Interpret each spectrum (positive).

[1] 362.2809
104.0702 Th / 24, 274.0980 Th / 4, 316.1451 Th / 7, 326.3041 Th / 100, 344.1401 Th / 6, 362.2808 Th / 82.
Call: Tentative composition C20H41ClNO2+. Retention 4.9 min.
Candidates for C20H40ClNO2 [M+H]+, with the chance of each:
CCCCCCCCCCCCCCC(Cl)C[N+](C)(C)CC(=O)[O-] (in silico), p=0.15
not listed, p=0.85
Annotated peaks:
104.0702 C4H10NO2+
326.3041 C20H40NO2+ (loss of HCl)
362.2808 C20H41ClNO2+ (precursor)

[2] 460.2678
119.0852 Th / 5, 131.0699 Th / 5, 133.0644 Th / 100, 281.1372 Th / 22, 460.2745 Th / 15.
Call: Tentative composition C26H38NO6+. Retention 5.0 min.
Annotated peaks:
119.0852 C9H11+
131.0699 C6H11O3+
133.0644 C9H9O+
281.1372 C15H21O5+

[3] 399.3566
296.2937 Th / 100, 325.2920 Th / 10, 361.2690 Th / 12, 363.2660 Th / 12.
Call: Tentatively pendecamaine, CCCCCCCCCCCCCCCC(=O)NCCC[N+](C)(C)CC(=O)[O-] or a related isomer (C23H46N2O3, [M+H]+). Class: Carboxylic acids and derivatives. Retention 5.0 min.
Candidates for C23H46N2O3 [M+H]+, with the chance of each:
pendecamaine, CCCCCCCCCCCCCCCC(=O)NCCC[N+](C)(C)CC(=O)[O-], p=0.57
not listed, p=0.43
Annotated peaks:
296.2937 C19H38NO+

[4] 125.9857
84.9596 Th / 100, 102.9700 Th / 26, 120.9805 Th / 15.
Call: Likely calcium adduct ion: CaC3H4NO2+. Retention 5.0 min.

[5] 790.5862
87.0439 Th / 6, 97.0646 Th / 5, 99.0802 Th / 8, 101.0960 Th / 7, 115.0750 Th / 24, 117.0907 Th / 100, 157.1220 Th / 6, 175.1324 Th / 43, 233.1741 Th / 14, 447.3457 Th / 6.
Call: Likely CC(O)COC(C)COC(C)COC(C)COC(C)COC(C)COC(C)COC(C)COC(C)COC(C)COC(C)COC(C)COC(C)CO (C39H80O14, [M+NH4]+). Class: Organooxygen compounds. Retention 5.1 min.
Candidates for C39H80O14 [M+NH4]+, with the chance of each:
CC(O)COC(C)COC(C)COC(C)COC(C)COC(C)COC(C)COC(C)COC(C)COC(C)COC(C)COC(C)COC(C)CO, p=0.76
not listed, p=0.24
Annotated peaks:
87.0439 C4H7O2+
97.0646 C6H9O+
99.0802 C6H11O+
101.0960 C6H13O+
115.0750 C6H11O2+
117.0907 C6H13O2+
157.1220 C9H17O2+
175.1324 C9H19O3+
233.1741 C12H25O4+

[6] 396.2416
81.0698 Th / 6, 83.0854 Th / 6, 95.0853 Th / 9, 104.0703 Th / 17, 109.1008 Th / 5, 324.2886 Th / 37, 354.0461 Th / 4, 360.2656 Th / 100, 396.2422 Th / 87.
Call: Mass differences fit HCl to 360.2656. Fragments with one fitting formula: 109.1008 C8H13+, 104.0703 C4H10NO2+, 95.0853 C7H11+, 83.0854 C6H11+, 81.0698 C6H9+. No confident formula. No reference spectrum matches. Retention 5.1 min.

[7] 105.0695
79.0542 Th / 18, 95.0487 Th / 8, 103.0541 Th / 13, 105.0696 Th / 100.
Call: Composition C8H9+; not identified further. Retention 5.1 min.

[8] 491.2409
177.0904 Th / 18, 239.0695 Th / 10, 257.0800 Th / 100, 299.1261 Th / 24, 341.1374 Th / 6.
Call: Likely formula C30H34O6 ([M+H]+, ion C30H35O6+). Retention 5.1 min.
Annotated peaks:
177.0904 C11H13O2+
239.0695 C15H11O3+
257.0800 C15H13O4+
299.1261 C18H19O4+
341.1374 C20H21O5+

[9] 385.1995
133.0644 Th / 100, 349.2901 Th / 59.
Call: Tentative composition C23H29O5+. Retention 5.2 min.
Annotated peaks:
133.0644 C9H9O+

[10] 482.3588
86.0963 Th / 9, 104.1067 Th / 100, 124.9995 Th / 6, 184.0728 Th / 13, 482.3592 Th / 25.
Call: Likely the lipid LPC O-16:0 (C24H52NO6P, [M+H]+). Retention 5.2 min.
Annotated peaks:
86.0963 C5H12N+
104.1067 C5H14NO+
124.9995 C2H6O4P+
184.0728 C5H15NO4P+
482.3592 C24H53NO6P+ (precursor)

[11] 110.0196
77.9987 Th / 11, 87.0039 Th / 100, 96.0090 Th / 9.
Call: Likely magnesium adduct ion: MgC2H4N3O+. A better scan would help confirm this. Retention 5.2 min.

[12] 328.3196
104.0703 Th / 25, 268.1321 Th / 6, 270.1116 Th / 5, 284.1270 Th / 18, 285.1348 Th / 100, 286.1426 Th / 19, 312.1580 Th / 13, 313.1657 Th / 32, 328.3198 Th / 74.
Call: Likely formula C20H41NO2 ([M+H]+, ion C20H42NO2+). Much of the strong signal is not assigned to this ion. Retention 5.2 min.

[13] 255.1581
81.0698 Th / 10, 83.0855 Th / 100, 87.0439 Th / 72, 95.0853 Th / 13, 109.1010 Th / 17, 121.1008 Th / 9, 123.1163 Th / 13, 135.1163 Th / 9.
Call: Likely formula C14H22O4 ([M+H]+, ion C14H23O4+). Retention 5.2 min.
Candidates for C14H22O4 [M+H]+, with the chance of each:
6-(2-methylprop-2-enoyloxy)hexyl 2-methylprop-2-enoate, C=C(C)C(=O)OCCCCCCOC(=O)C(=C)C, p=0.47
6-but-2-enoyloxyhexyl but-2-enoate, CC=CC(=O)OCCCCCCOC(=O)C=CC, p=0.13
C=C(C)C(=O)OCCC(C)CCOC(=O)C(=C)C, p=0.04
not listed, p=0.36
Annotated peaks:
81.0698 C6H9+
83.0855 C6H11+
87.0439 C4H7O2+
95.0853 C7H11+
109.1010 C8H13+
121.1008 C9H13+
123.1163 C9H15+
135.1163 C10H15+

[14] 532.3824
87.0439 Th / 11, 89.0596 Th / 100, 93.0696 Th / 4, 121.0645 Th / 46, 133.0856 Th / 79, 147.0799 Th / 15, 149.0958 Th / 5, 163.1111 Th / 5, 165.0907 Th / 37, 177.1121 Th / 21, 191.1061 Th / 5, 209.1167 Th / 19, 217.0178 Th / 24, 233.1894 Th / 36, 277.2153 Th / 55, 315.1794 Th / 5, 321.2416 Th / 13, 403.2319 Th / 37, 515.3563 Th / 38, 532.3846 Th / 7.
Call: Likely CC(C)(C)CC(C)(C)c1ccc(OCCOCCOCCOCCOCCOCCOCCO)cc1 (C28H50O8, [M+NH4]+). Class: Benzene and substituted derivatives. Retention 5.3 min.
Candidates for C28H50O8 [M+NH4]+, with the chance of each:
CC(C)(C)CC(C)(C)c1ccc(OCCOCCOCCOCCOCCOCCOCCO)cc1, p=0.74
not listed, p=0.26
Annotated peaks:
87.0439 C4H7O2+
93.0696 C7H9+
121.0645 C8H9O+
147.0799 C10H11O+
149.0958 C10H13O+
163.1111 C11H15O+
165.0907 C10H13O2+
191.1061 C12H15O2+
209.1167 C12H17O3+
233.1894 C16H25O+ (*CCOc1ccc(C(C)(C)CC(C)(C)C)cc1)
277.2153 C18H29O2+ (*CCOCCOc1ccc(C(C)(C)CC(C)(C)C)cc1)
315.1794 C16H27O6+
403.2319 C20H35O8+ (*c1ccc(OCCOCCOCCOCCOCCOCCOCCO)cc1)
515.3563 C28H51O8+ (loss of NH3)
532.3846 C28H54NO8+ (precursor)

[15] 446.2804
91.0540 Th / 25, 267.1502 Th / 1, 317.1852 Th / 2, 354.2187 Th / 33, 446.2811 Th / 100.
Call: Tentatively Strepthonium A, CC(C)(C)CC(C)(C)c1ccc(OCCOCC[N+](C)(C)Cc2ccccc2)c(Cl)c1 (C27H41ClNO2, [M]+). Class: Benzene and substituted derivatives. Retention 5.3 min.
Candidates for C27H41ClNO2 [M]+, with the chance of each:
Strepthonium A, CC(C)(C)CC(C)(C)c1ccc(OCCOCC[N+](C)(C)Cc2ccccc2)c(Cl)c1, p=0.64
not listed, p=0.36
Annotated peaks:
91.0540 C7H7+
267.1502 C16H24ClO+
354.2187 C20H33ClNO2+ (loss of C7H8)
446.2811 C27H41ClNO2+ (precursor)

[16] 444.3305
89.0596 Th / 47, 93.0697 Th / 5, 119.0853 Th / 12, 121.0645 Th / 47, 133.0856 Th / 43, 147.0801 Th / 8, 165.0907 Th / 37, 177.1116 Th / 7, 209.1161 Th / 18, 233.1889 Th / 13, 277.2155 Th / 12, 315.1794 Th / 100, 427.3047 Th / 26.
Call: Likely CC(C)(C)CC(C)(C)c1ccc(OCCOCCOCCOCCOCCO)cc1 (C24H42O6, [M+NH4]+). Class: Benzene and substituted derivatives. Retention 5.3 min.
Candidates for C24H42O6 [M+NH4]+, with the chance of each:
CC(C)(C)CC(C)(C)c1ccc(OCCOCCOCCOCCOCCO)cc1, p=0.76
not listed, p=0.24
Annotated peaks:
93.0697 C7H9+
119.0853 C9H11+
121.0645 C8H9O+
147.0801 C10H11O+
165.0907 C10H13O2+
209.1161 C12H17O3+
233.1889 C16H25O+ (*CCOc1ccc(C(C)(C)CC(C)(C)C)cc1)
315.1794 C16H27O6+ (*c1ccc(OCCOCCOCCOCCOCCO)cc1)
427.3047 C24H43O6+ (loss of NH3)

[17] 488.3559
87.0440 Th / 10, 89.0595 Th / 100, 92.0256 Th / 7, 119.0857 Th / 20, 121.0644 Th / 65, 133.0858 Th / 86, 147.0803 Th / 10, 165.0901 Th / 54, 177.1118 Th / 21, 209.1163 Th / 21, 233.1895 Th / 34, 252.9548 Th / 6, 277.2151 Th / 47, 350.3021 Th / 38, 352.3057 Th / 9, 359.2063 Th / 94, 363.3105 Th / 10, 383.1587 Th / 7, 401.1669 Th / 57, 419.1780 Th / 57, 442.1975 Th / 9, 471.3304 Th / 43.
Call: Likely CC(C)(C)CC(C)(C)c1ccc(OCCOCCOCCOCCOCCOCCO)cc1 (C26H46O7, [M+NH4]+). Class: Benzene and substituted derivatives. Retention 5.3 min.
Candidates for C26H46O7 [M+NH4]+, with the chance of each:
CC(C)(C)CC(C)(C)c1ccc(OCCOCCOCCOCCOCCOCCO)cc1, p=0.73
not listed, p=0.27
Annotated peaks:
87.0440 C4H7O2+
119.0857 C9H11+
121.0644 C8H9O+
147.0803 C10H11O+
165.0901 C10H13O2+
209.1163 C12H17O3+
233.1895 C16H25O+ (*CCOc1ccc(C(C)(C)CC(C)(C)C)cc1)
359.2063 C18H31O7+ (*c1ccc(OCCOCCOCCOCCOCCOCCO)cc1)
363.3105 C20H43O5+
471.3304 C26H47O7+ (loss of NH3)

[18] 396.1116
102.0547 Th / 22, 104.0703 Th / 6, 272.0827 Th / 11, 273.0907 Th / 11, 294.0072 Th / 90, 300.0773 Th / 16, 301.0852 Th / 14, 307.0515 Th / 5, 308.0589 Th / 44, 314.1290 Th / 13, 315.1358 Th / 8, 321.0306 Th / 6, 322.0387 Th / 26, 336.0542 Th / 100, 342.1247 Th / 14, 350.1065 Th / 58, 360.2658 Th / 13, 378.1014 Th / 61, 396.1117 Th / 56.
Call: Mass differences fit H2O to 378.1014, CH2O2 to 350.1065. Fragments with one fitting formula: 104.0703 C4H10NO2+, 102.0547 C4H8NO2+. Candidate ion formulas, none certain: C18H20ClFN3O4+ (96% of fragment height); C20H24Cl2NO3+ (93% of fragment height); C19H24ClNO4P+ (96% of fragment height). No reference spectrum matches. Retention 5.3 min.

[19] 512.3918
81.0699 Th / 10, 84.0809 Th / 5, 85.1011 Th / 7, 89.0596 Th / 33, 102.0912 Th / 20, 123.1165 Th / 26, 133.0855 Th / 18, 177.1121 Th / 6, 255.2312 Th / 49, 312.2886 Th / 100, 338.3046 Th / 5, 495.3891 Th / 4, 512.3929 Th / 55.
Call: Tentative composition C29H54NO6+. A better scan would help confirm this. Retention 5.4 min.
Candidates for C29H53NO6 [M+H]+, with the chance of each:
CCCCCCCCCCCCCC(=O)OCCN1C(C)(C)CC(OC(=O)CCC(=O)O)CC1(C)C (in silico), p=0.11
not listed, p=0.89
Annotated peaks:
81.0699 C6H9+
84.0809 C5H10N+
85.1011 C6H13+
102.0912 C5H12NO+
123.1165 C9H15+
255.2312 C16H31O2+
312.2886 C19H38NO2+
338.3046 C21H40NO2+
512.3929 C29H54NO6+ (precursor)

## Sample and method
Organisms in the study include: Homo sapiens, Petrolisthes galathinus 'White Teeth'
MS platform: Q Exactive
Preparation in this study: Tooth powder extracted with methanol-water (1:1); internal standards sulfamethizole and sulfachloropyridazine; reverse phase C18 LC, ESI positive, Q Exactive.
Extract: methanol-water (1:1)
Method: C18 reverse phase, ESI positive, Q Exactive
Data set: phase2 1000 teeth
